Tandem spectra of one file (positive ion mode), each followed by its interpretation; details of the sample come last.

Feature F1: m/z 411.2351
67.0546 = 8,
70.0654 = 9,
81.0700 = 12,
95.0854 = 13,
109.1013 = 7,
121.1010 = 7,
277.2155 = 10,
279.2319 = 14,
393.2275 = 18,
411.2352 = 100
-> By mass alone: 109.1013 C8H13+, 95.0854 C7H11+, 81.0700 C6H9+, 70.0654 C4H8N+, 67.0546 C5H7+. Commonly read as 70.0654 (proline immonium), though other structures fit. Observed at 198 s.

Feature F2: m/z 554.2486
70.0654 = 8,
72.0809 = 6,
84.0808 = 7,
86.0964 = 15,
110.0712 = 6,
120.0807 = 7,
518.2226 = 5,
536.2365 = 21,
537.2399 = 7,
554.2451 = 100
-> Precursor loses H2O to 536.2365. By mass alone: 120.0807 C8H10N+, 86.0964 C5H12N+, 84.0808 C5H10N+, 72.0809 C4H10N+, 70.0654 C4H8N+. Commonly read as 120.0807 (phenylalanine immonium), 86.0964 (leucine or isoleucine immonium), 84.0808 (lysine or pipecolate immonium), though other structures fit. Ranked ion formulas (unconfirmed): C29H36N3O8+, score 0.41; C27H35F3N3O6+, score 0.11. Observed at 191 s.

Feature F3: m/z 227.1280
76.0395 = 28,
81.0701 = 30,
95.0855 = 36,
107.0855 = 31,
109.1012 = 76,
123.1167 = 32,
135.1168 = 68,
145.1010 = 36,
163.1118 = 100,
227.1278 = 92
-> Precursor loses CH2O2 + H2O to 163.1118, C5H8O4 to 95.0855, C6H10O4 to 81.0701. By mass alone: 135.1168 C10H15+, 123.1167 C9H15+, 109.1012 C8H13+, 107.0855 C8H11+, 95.0855 C7H11+, 81.0701 C6H9+, 76.0395 C2H6NO2+. Observed at 201 s.

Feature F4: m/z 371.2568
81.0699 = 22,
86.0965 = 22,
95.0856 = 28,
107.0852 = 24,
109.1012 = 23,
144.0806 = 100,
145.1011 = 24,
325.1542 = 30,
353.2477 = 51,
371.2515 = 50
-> Precursor loses H2O to 353.2477. By mass alone: 145.1011 C11H13+, 144.0806 C10H10N+, 109.1012 C8H13+, 107.0852 C8H11+, 95.0856 C7H11+, 86.0965 C5H12N+, 81.0699 C6H9+. Commonly read as 86.0965 (leucine or isoleucine immonium), though other structures fit. Observed at 198 s.

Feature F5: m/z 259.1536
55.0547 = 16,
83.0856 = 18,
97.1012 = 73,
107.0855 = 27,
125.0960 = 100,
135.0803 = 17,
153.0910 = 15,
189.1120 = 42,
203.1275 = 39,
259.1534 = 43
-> Ion C13H23O5+, likely [M+H]+ of C13H22O5; structure open. Class: Fatty Acyls. Estimated probability 0.87. Observed at 192 s.
Possible structures for C13H22O5 [M+H]+ (probability): COC(=O)CCCCCCCC(=O)OCC1CO1 (in silico) 5%; 9-[(3-methyloxiran-2-yl)methoxy]-9-oxononanoic acid, CC1OC1COC(=O)CCCCCCCC(=O)O 4%; 10-(oxiran-2-ylmethoxy)-10-oxodecanoic acid, O=C(O)CCCCCCCCC(=O)OCC1CO1 3%; other 88%
Peaks: 259.1534 C13H23O5+ precursor; 203.1275 C10H19O4+; 189.1120 C9H17O4+; 153.0910 C9H13O2+; 135.0803 C9H11O+; 125.0960 C8H13O+; 107.0855 C8H11+; 97.1012 C7H13+; 83.0856 C6H11+; 55.0547 C4H7+

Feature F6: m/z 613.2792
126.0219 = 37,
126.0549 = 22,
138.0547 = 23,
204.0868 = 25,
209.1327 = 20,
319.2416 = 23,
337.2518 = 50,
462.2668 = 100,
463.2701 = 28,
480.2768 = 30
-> [M+NH4]+ of C26H45NO10S2; a weak lead is 3-Sulfocholyltaurine, CC(CCC(=O)NCCS(=O)(=O)O)C1CCC2C3C(O)CC4CC(OS(=O)(=O)O)CCC4(C)C3CC(O)C12C or something close to it. Estimated probability 0.52. Observed at 206 s.
Possible structures for C26H45NO10S2 [M+NH4]+ (probability): 3-Sulfocholyltaurine, CC(CCC(=O)NCCS(=O)(=O)O)C1CCC2C3C(O)CC4CC(OS(=O)(=O)O)CCC4(C)C3CC(O)C12C 27%; CC(CCC(=O)NCCS(=O)(=O)O)C1CCC2C3C(OS(=O)(=O)O)CC4CC(O)CCC4(C)C3CC(O)C12C 14%; CC(CCC(=O)NCCS(=O)(=O)O)C1CCC2C3C(O)CC4CC(O)CCC4(C)C3CC(OS(=O)(=O)O)C12C (in silico) 3%; other 56%
Peaks: 462.2668 C22H40NO9+; 138.0547 C7H8NO2+; 126.0549 C6H8NO2+; 126.0219 C2H8NO3S+

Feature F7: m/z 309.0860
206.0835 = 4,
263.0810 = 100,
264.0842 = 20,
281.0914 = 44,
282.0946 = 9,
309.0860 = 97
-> Likely Flazin, O=C(O)c1cc2c([nH]c3ccccc32)c(-c2ccc(CO)o2)n1 (C17H12N2O4, [M+H]+). Estimated probability 0.75. Observed at 194 s.
Possible structures for C17H12N2O4 [M+H]+ (probability): Flazin, O=C(O)c1cc2c([nH]c3ccccc32)c(-c2ccc(CO)o2)n1 75%; other 25%
Peaks: 309.0860 C17H13N2O4+ precursor; 281.0914 C16H13N2O3+; 263.0810 C16H11N2O2+

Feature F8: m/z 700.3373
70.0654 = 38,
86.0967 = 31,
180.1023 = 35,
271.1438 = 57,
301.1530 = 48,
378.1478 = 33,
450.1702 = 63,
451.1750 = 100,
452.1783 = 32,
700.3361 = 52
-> By mass alone: 86.0967 C5H12N+, 70.0654 C4H8N+. Commonly read as 86.0967 (leucine or isoleucine immonium), 70.0654 (proline immonium), though other structures fit. Observed at 190 s.

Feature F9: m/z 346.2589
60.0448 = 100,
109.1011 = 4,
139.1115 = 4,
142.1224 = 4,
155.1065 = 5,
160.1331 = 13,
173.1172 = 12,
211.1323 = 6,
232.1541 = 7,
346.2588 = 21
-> Ion formula probably C18H36NO5+. A better scan would help confirm this. Estimated probability 0.63. Observed at 193 s.
Peaks: 346.2588 C18H36NO5+ precursor; 232.1541 C11H22NO4+; 173.1172 C9H17O3+; 160.1331 C8H18NO2+; 155.1065 C9H15O2+; 139.1115 C9H15O+; 109.1011 C8H13+; 60.0448 C2H6NO+

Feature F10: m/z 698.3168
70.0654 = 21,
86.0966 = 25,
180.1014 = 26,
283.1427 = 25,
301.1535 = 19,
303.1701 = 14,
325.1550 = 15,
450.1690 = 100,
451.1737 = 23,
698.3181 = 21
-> Ion formula probably C35H48N5O8S+. A better scan would help confirm this. Estimated probability 0.76. Observed at 192 s.
Peaks: 698.3181 C35H48N5O8S+ precursor; 450.1690 C21H28N3O6S+; 303.1701 C17H23N2O3+; 180.1014 C10H14NO2+; 86.0966 C5H12N+; 70.0654 C4H8N+

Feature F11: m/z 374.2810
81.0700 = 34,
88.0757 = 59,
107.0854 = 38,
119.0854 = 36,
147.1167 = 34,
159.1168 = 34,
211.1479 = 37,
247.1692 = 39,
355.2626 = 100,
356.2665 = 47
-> By mass alone: 159.1168 C12H15+, 147.1167 C11H15+, 119.0854 C9H11+, 107.0854 C8H11+, 88.0757 C4H10NO+, 81.0700 C6H9+. Observed at 204 s.

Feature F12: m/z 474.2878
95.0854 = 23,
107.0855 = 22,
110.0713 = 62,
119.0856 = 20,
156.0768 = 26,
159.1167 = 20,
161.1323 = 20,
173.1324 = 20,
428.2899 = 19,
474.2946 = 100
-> By mass alone: 173.1324 C13H17+, 161.1323 C12H17+, 159.1167 C12H15+, 119.0856 C9H11+, 107.0855 C8H11+, 95.0854 C7H11+. Observed at 205 s.

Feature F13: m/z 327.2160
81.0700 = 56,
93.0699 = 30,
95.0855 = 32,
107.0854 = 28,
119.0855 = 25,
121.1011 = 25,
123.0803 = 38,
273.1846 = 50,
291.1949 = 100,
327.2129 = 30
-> Precursor loses 2 H2O to 291.1949, 3 H2O to 273.1846. By mass alone: 119.0855 C9H11+, 107.0854 C8H11+, 95.0855 C7H11+, 93.0699 C7H9+, 81.0700 C6H9+. Observed at 190 s.

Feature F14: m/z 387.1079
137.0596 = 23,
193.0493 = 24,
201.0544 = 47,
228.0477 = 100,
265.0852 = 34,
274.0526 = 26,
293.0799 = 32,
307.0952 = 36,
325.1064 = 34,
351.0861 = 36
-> The ion is C20H19O8+. Estimated probability 0.97. Observed at 196 s.
Peaks: 351.0861 C20H15O6+; 325.1064 C19H17O5+; 307.0952 C19H15O4+; 293.0799 C18H13O4+; 265.0852 C17H13O3+; 201.0544 C12H9O3+; 193.0493 C10H9O4+; 137.0596 C8H9O2+

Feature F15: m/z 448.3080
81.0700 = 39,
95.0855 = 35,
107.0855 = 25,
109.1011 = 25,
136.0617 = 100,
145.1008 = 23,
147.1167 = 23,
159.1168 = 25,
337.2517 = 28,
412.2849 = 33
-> Ion formula probably C26H42NO5+. A better scan would help confirm this. Estimated probability 0.66. Observed at 206 s.
Peaks: 412.2849 C26H38NO3+; 337.2517 C24H33O+; 159.1168 C12H15+; 147.1167 C11H15+; 145.1008 C11H13+; 109.1011 C8H13+; 107.0855 C8H11+; 95.0855 C7H11+; 81.0700 C6H9+

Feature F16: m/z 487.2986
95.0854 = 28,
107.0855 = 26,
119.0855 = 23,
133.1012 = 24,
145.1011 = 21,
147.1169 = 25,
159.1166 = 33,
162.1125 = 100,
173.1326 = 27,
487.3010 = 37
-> By mass alone: 173.1326 C13H17+, 159.1166 C12H15+, 147.1169 C11H15+, 145.1011 C11H13+, 119.0855 C9H11+, 107.0855 C8H11+, 95.0854 C7H11+. Ranked ion formulas (unconfirmed): C28H43N2O3S+, score 0.16. Observed at 203 s.

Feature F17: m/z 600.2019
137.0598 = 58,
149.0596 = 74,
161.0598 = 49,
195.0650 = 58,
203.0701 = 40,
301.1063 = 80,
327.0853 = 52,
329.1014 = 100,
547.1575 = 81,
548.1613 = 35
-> Ion formula probably C30H34NO12+. Estimated probability 0.88. Observed at 201 s.
Peaks: 547.1575 C30H27O10+; 329.1014 C18H17O6+; 327.0853 C18H15O6+; 301.1063 C17H17O5+; 203.0701 C12H11O3+; 195.0650 C10H11O4+; 161.0598 C10H9O2+; 149.0596 C9H9O2+; 137.0598 C8H9O2+

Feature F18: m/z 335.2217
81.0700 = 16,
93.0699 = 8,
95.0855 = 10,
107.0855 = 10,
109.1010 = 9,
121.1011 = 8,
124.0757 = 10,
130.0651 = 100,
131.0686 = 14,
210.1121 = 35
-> Ion formula probably C20H31O4+. Much of the strong signal is not assigned to this ion. Observed at 191 s.

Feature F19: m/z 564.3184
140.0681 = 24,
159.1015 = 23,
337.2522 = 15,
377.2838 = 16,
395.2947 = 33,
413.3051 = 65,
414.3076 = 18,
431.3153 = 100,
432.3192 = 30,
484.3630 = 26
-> Ion formula probably C27H50NO9S+. Observed at 202 s.

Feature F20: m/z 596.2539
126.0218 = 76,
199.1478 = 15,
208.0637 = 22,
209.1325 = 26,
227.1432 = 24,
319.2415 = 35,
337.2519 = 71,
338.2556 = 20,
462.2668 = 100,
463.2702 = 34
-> [M+H]+ of C26H45NO10S2; a weak lead is 3-Sulfocholyltaurine, CC(CCC(=O)NCCS(=O)(=O)O)C1CCC2C3C(O)CC4CC(OS(=O)(=O)O)CCC4(C)C3CC(O)C12C or something close to it. Estimated probability 0.52. Observed at 191 s.
Possible structures for C26H45NO10S2 [M+H]+ (probability): 3-Sulfocholyltaurine, CC(CCC(=O)NCCS(=O)(=O)O)C1CCC2C3C(O)CC4CC(OS(=O)(=O)O)CCC4(C)C3CC(O)C12C 40%; CC(CCC(=O)NCCS(=O)(=O)O)C1CCC2C3C(OS(=O)(=O)O)CC4CC(O)CCC4(C)C3CC(O)C12C 13%; CC(CCC(=O)NCCS(=O)(=O)O)C1CCC2C3C(OS(=O)(=O)O)C(O)C4CC(O)CCC4(C)C3CCC12C 6%; other 41%
Peaks: 462.2668 C22H40NO9+; 337.2519 C24H33O+; 319.2415 C24H31+; 227.1432 C16H19O+; 209.1325 C16H17+; 208.0637 C7H14NO4S+; 199.1478 C15H19+; 126.0218 C2H8NO3S+

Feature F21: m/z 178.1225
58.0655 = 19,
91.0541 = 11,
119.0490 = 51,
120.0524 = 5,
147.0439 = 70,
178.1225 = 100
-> Ion C11H16NO+, likely [M]+ of C11H16NO; structure open. Estimated probability 0.73. Observed at 199 s.
Possible structures for C11H16NO [M]+ (probability): (2-formylphenyl)methyl-trimethylazanium, C[N+](C)(C)Cc1ccccc1C=O 31%; trimethyl(phenacyl)azanium, C[N+](C)(C)CC(=O)c1ccccc1 18%; (3-formylphenyl)methyl-trimethylazanium, C[N+](C)(C)Cc1cccc(C=O)c1 11%; other 40%
Peaks: 178.1225 C11H16NO+ precursor; 119.0490 C8H7O+; 91.0541 C7H7+; 58.0655 C3H8N+

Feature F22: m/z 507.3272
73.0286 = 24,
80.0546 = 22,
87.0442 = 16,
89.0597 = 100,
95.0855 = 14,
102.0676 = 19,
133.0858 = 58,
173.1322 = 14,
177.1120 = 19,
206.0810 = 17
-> By mass alone: 173.1322 C13H17+, 95.0855 C7H11+, 89.0597 C4H9O2+, 87.0442 C4H7O2+, 73.0286 C3H5O2+. Commonly read as 89.0597 (polyethylene glycol unit), though other structures fit. Ranked ion formulas (unconfirmed): C24H47N2O9+, score 0.13. Observed at 197 s.

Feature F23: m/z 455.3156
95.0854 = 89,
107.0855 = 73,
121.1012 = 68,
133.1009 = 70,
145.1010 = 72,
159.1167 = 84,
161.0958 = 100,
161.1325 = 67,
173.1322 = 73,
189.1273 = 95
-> By mass alone: 173.1322 C13H17+, 161.1325 C12H17+, 159.1167 C12H15+, 145.1010 C11H13+, 107.0855 C8H11+, 95.0854 C7H11+. Observed at 207 s.

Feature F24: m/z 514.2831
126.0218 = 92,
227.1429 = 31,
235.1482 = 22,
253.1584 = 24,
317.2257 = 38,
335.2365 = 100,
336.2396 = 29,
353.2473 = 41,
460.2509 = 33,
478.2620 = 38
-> Tentatively 7-oxo-taurodeoxycholate, CC(CCC(=O)NCCS(=O)(=O)O)C1CCC2C3C(=O)CC4CC(O)CCC4(C)C3CC(O)C12C (C26H43NO7S, [M+H]+). Class: Steroids and steroid derivatives. Estimated probability 0.54. Observed at 195 s.
Possible structures for C26H43NO7S [M+H]+ (probability): 7-oxo-taurodeoxycholate, CC(CCC(=O)NCCS(=O)(=O)O)C1CCC2C3C(=O)CC4CC(O)CCC4(C)C3CC(O)C12C 54%; other 46%
Peaks: 478.2620 C26H40NO5S+; 460.2509 C26H38NO4S+; 353.2473 C24H33O2+; 335.2365 C24H31O+; 317.2257 C24H29+; 253.1584 C18H21O+; 235.1482 C18H19+; 227.1429 C16H19O+; 126.0218 C2H8NO3S+

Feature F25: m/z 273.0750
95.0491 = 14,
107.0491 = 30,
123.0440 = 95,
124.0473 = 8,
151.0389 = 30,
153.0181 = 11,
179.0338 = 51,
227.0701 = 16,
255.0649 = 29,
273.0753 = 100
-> [M+H]+ of C15H12O5; a weak lead is BIDD:ER0071, O=C1c2c(O)cc(O)cc2OCC1c1ccc(O)cc1 or something close to it. Estimated probability 0.51. Observed at 205 s.
Possible structures for C15H12O5 [M+H]+ (probability): BIDD:ER0071, O=C1c2c(O)cc(O)cc2OCC1c1ccc(O)cc1 34%; 6-Hydroxydihydrodaidzein, O=C1c2cc(O)c(O)cc2OCC1c1ccc(O)cc1 19%; 6,7-dihydroxy-3-(4-hydroxyphenyl)-3,4-dihydrochromen-2-one, O=C1Oc2cc(O)c(O)cc2CC1c1ccc(O)cc1 9%; 7,8-dihydroxy-3-(4-hydroxyphenyl)-3,4-dihydrochromen-2-one, O=C1Oc2c(ccc(O)c2O)CC1c1ccc(O)cc1 7%; 8-Hydroxydihydrodaidzein, O=C1c2ccc(O)c(O)c2OCC1c1ccc(O)cc1 7%; other 24%
Peaks: 273.0753 C15H13O5+ precursor; 255.0649 C15H11O4+; 227.0701 C14H11O3+; 179.0338 C9H7O4+; 153.0181 C7H5O4+; 151.0389 C8H7O3+; 123.0440 C7H7O2+; 107.0491 C7H7O+; 95.0491 C6H7O+

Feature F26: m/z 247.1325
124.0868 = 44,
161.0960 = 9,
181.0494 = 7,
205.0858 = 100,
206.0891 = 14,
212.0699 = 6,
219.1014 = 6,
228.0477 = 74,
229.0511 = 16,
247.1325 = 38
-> The ion is C15H19O3+. Observed at 200 s.

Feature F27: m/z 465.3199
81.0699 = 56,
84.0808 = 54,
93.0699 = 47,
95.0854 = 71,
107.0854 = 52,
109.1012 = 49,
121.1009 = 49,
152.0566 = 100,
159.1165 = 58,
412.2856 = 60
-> By mass alone: 159.1165 C12H15+, 109.1012 C8H13+, 107.0854 C8H11+, 95.0854 C7H11+, 93.0699 C7H9+, 84.0808 C5H10N+, 81.0699 C6H9+. Commonly read as 84.0808 (lysine or pipecolate immonium), though other structures fit. Observed at 204 s.

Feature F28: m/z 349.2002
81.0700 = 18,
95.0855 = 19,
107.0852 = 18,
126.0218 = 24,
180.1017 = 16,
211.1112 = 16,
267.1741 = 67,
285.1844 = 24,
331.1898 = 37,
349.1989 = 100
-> Precursor loses H2O to 331.1898, CH2O2 + H2O to 285.1844. By mass alone: 107.0852 C8H11+, 95.0855 C7H11+, 81.0700 C6H9+. Observed at 204 s.

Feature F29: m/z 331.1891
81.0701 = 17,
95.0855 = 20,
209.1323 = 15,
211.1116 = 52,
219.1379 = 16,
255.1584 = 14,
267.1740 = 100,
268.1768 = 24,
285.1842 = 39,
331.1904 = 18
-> Ion C20H27O4+, likely [M+H]+ of C20H26O4; structure open. Estimated probability 0.82. Observed at 196 s.
Possible structures for C20H26O4 [M+H]+ (probability): 15-Hydroxy-7-oxodehydroabietic acid, CC(C)(O)c1ccc2c(c1)C(=O)CC1C(C)(C(=O)O)CCCC21C 34%; C=C1C(=O)C23CCC4C(C)(C(=O)O)CCCC4(C)C2=CCC1(O)C3 9%; C=C(CO)c1ccc2c(c1)C(O)CC1C(C)(C(=O)O)CCCC21C 7%; C=C1C(=O)C23CC1CC=C2C1(C)CCCC(C)(C(=O)O)C1C(O)C3 4%; other 46%
Peaks: 331.1904 C20H27O4+ precursor; 285.1842 C19H25O2+; 267.1740 C19H23O+; 255.1584 C14H23O4+; 219.1379 C14H19O2+; 211.1116 C15H15O+; 209.1323 C16H17+; 95.0855 C7H11+; 81.0701 C6H9+

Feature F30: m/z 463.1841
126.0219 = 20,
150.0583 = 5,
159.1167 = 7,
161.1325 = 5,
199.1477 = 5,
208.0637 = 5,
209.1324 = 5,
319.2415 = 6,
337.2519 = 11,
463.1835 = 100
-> Tentatively Diferuloyl putrescine, COc1cc(C=CC(=O)NCCCCNC(=O)C=Cc2ccc(O)c(OC)c2)ccc1O (C24H28N2O6, [M+Na]+). A better scan would help confirm this. Estimated probability 0.61. Observed at 192 s.
Possible structures for C24H28N2O6 [M+Na]+ (probability): Diferuloyl putrescine, COc1cc(C=CC(=O)NCCCCNC(=O)C=Cc2ccc(O)c(OC)c2)ccc1O 61%; COc1ccc(C=CC(=O)NCCCCNC(=O)C=Cc2ccc(OC)c(O)c2)cc1O 4%; other 35%
Peaks: 463.1835 C24H28N2NaO6+ precursor; 209.1324 C16H17+; 208.0637 C13H8N2O+•; 199.1477 C15H19+; 161.1325 C12H17+; 159.1167 C12H15+

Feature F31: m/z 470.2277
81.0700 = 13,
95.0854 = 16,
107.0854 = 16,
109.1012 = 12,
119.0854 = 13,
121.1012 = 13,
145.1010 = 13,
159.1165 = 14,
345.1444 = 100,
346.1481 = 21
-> By mass alone: 159.1165 C12H15+, 145.1010 C11H13+, 119.0854 C9H11+, 109.1012 C8H13+, 107.0854 C8H11+, 95.0854 C7H11+, 81.0700 C6H9+. Ranked ion formulas (unconfirmed): C25H32N3O6+, score 0.28. Observed at 207 s.

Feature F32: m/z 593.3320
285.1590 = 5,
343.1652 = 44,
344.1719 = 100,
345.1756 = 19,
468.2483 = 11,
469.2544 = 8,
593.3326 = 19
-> Ion C33H45N4O6+, likely [M+H]+ of C33H44N4O6; structure open. Class: Tetrapyrroles and derivatives. Estimated probability 0.74. Observed at 194 s.
Possible structures for C33H44N4O6 [M+H]+ (probability): CCC1=C(C)C(Cc2[nH]c(C=C3N=C(CC4NC(=O)C(C)C4CC)C(C)=C3CCC(=O)O)c(CCC(=O)O)c2C)NC1=O (in silico) 16%; other 84%
Peaks: 593.3326 C33H45N4O6+ precursor; 468.2483 C26H34N3O5+; 344.1719 C19H24N2O4+•; 343.1652 C19H23N2O4+; 285.1590 C17H21N2O2+

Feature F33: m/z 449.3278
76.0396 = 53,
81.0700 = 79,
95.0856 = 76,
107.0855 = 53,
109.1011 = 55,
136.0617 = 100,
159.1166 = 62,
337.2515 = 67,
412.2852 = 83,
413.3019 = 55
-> The ion is C27H45O5+. Estimated probability 0.98. Observed at 204 s.
Peaks: 337.2515 C24H33O+; 159.1166 C12H15+; 109.1011 C8H13+; 107.0855 C8H11+; 95.0856 C7H11+; 81.0700 C6H9+

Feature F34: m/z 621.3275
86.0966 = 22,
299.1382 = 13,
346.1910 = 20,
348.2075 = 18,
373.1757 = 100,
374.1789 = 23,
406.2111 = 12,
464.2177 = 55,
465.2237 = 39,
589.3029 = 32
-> Ion formula probably C34H45N4O7+. Estimated probability 0.74. Observed at 202 s.
Peaks: 589.3029 C33H41N4O6+; 465.2237 C26H31N3O5+•; 464.2177 C26H30N3O5+; 406.2111 C24H28N3O3+; 373.1757 C20H25N2O5+; 348.2075 C22H26N3O+; 346.1910 C22H24N3O+; 299.1382 C17H19N2O3+; 86.0966 C5H12N+

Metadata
Source: Mus musculus
Mass spectrometer: Q Exactive
Study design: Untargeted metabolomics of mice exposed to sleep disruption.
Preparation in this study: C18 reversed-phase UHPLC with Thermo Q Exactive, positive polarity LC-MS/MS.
Strain: C57BL/6N
Treatment: sleep disruption (group not specified)
Method: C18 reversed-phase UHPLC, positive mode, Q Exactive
Dataset: ONR MouseStudy
Keywords: Sleep disruption
MassIVE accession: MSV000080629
